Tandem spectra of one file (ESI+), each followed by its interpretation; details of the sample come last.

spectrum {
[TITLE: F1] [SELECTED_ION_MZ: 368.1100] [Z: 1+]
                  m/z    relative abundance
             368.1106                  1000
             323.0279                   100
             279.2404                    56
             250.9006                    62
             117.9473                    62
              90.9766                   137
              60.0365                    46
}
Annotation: Composition C18H19NNaO6+; not identified further. Another ion of the same compound would help confirm this. It comes off at 3.5 min.

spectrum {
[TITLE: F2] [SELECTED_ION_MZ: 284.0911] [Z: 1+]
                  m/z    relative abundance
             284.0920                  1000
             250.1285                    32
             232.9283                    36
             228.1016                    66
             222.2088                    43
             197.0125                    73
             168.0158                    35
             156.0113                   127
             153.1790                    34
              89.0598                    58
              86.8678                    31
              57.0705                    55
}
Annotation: Fragments with one fitting formula: 89.0598 C4H9O2+, 57.0705 C4H9+. Often a marker: 89.0598 (polyethylene glycol unit); isomers are possible. It comes off at 3.4 min.

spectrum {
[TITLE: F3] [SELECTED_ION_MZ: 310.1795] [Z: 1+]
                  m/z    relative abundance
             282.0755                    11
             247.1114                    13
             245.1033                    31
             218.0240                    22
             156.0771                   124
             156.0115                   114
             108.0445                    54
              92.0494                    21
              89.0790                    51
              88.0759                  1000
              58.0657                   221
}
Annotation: Tentative composition C20H24NO2+. It comes off at 3.4 min.
Peak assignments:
  108.0445 C6H6NO+
  88.0759 C4H10NO+
  58.0657 C3H8N+

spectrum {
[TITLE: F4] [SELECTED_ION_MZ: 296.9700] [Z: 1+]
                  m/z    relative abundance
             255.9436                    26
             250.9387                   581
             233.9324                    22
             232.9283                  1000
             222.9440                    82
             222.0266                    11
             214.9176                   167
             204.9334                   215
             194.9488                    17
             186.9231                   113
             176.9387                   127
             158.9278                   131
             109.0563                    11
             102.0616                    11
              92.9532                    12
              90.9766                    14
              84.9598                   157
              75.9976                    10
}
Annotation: Likely inorganic or metal-containing ion. It comes off at 3.5 min.

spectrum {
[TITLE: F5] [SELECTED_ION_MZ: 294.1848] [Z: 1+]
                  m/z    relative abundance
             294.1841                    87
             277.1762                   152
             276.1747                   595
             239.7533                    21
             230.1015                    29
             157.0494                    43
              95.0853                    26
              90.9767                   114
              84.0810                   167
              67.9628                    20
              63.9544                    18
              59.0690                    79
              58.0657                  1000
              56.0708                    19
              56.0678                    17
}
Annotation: Tentatively E-10-Hydroxyamitriptyline, CN(C)CCC=C1c2ccccc2CC(O)c2ccccc21 (C20H23NO, [M+H]+). Class: Dibenzocycloheptenes. It comes off at 3.5 min.
Peak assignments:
  294.1841 precursor
  276.1747 C20H22N+ (loss of H2O)
  84.0810 C5H10N+
  58.0657 C3H8N+
Possible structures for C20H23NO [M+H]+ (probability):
  E-10-Hydroxyamitriptyline, CN(C)CCC=C1c2ccccc2CC(O)c2ccccc21, p=0.68
  CN(C)CCCC1(O)c2ccccc2C=Cc2ccccc21, p=0.07
  other, p=0.25

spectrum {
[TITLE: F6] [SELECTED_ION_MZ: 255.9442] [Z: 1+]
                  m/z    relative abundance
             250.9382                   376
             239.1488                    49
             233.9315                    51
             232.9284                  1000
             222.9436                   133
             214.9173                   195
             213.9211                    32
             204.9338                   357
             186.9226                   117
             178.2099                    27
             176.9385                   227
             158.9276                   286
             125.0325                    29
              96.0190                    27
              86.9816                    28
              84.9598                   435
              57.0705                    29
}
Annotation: Likely inorganic or metal-containing ion. It comes off at 3.5 min.

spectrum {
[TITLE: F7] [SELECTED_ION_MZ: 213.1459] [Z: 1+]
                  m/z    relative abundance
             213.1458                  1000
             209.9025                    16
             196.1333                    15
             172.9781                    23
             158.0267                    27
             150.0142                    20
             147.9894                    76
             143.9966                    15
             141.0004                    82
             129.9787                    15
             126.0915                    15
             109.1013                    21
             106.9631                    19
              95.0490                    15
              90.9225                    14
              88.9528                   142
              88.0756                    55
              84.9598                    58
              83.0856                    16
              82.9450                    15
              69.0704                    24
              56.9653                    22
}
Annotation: Composition C10H22NaO3+; not identified further. Another ion of the same compound would help confirm this. It comes off at 3.5 min.

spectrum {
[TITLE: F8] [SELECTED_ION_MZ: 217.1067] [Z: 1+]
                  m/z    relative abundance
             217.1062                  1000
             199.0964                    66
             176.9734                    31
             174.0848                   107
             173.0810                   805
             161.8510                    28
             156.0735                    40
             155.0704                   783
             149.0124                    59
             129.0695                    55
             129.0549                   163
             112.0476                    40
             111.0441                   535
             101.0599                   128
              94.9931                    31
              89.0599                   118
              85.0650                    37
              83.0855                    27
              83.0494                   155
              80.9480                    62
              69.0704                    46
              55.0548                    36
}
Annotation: Tentatively Lactone G (AA-DEG), O=C1CCCCC(=O)OCCOCCO1 or a related isomer (C10H16O5, [M+H]+). It comes off at 3.5 min.
Peak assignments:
  217.1062 precursor
  199.0964 C10H15O4+ (loss of H2O)
  173.0810 C8H13O4+ (loss of C2H4O)
  155.0704 C8H11O3+ (loss of C2H6O2)
  129.0549 C6H9O3+ (loss of C4H8O2)
  111.0441 C6H7O2+
  101.0599 C5H9O2+
  89.0599 C4H9O2+
  85.0650 C5H9O+
  83.0494 C5H7O+
  69.0704 C5H9+
  55.0548 C4H7+
Possible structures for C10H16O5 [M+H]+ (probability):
  Lactone G (AA-DEG), O=C1CCCCC(=O)OCCOCCO1, p=0.49
  other, p=0.51

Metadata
Instrument: Q Exactive
Run type: standard
Material: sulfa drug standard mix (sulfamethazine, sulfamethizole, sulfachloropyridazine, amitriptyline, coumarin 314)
Project: ONR RatStudy
